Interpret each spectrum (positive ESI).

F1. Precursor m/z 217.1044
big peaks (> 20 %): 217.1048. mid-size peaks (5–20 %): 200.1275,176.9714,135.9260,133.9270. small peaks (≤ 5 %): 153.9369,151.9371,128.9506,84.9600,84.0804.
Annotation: Likely inorganic or metal-containing ion. This scan alone may not settle the call. Estimated probability 0.77. tR 501 s.

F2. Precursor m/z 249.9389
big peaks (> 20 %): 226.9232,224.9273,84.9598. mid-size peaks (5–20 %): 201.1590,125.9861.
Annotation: Likely inorganic or metal-containing ion. Estimated probability 0.65. tR 501 s.

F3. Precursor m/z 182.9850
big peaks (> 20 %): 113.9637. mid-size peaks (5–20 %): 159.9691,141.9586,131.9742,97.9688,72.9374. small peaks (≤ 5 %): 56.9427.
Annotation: Likely inorganic or metal-containing ion. Estimated probability 0.80. tR 504 s.

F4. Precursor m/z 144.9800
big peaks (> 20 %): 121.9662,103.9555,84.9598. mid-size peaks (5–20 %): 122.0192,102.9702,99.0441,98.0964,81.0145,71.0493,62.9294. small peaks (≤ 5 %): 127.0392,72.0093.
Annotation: Likely inorganic or metal-containing ion. This scan alone may not settle the call. Estimated probability 0.78. tR 505 s.

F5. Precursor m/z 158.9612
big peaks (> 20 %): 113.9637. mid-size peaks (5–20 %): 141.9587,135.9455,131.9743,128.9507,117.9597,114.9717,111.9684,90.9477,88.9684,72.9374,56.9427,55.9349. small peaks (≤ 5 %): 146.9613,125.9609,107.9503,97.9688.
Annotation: Likely inorganic or metal-containing ion. Estimated probability 0.80. tR 504 s.

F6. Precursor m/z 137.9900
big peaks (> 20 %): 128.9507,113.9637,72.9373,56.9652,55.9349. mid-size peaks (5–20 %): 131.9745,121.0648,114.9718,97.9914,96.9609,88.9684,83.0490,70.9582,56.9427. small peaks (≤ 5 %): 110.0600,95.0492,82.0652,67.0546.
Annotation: Likely inorganic or metal-containing ion. Estimated probability 0.80. tR 504 s.

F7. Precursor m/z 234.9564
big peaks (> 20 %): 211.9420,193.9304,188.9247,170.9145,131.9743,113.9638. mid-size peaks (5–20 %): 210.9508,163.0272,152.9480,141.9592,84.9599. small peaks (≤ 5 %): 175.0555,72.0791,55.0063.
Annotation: Likely inorganic or metal-containing ion. Estimated probability 0.80. tR 503 s.

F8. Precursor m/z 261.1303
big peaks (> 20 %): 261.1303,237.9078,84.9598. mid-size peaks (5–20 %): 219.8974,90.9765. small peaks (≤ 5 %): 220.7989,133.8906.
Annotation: Composition C10H22NaO6+; not identified further. Another ion of the same compound would help confirm this. tR 503 s.

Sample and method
Source given for the study: environmental samples
MS platform: Q Exactive
Preparation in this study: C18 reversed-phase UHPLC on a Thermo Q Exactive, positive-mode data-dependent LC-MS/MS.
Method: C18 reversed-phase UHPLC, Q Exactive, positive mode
Data set: EMP 500 Metabolomics
Keywords: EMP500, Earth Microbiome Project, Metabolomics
